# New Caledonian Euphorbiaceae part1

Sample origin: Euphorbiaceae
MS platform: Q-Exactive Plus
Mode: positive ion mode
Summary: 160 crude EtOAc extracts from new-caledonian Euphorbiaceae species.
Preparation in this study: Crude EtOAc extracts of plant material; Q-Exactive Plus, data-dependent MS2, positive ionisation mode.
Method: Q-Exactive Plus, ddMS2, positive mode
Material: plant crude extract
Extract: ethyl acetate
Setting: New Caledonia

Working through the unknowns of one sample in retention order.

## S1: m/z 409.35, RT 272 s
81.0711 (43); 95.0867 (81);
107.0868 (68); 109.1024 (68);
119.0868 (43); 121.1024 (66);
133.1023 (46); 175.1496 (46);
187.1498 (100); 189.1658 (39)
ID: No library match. No formula scored well.

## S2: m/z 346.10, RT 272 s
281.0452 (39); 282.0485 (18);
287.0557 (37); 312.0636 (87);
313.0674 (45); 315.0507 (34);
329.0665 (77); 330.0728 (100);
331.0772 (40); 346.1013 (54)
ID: Tentatively Eupatilin, COc1ccc(-c2cc(=O)c3c(O)c(OC)c(O)cc3o2)cc1OC or a related isomer (C18H16O7, [M+H]+). What was isolated is the M+1 isotope of that ion.

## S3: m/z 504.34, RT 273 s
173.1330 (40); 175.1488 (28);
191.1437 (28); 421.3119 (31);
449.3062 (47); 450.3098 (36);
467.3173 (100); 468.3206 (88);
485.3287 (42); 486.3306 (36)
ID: Ion C30H47O6+, likely [M+H]+ of C30H46O6; structure open. What was isolated is the M+1 isotope of that ion.
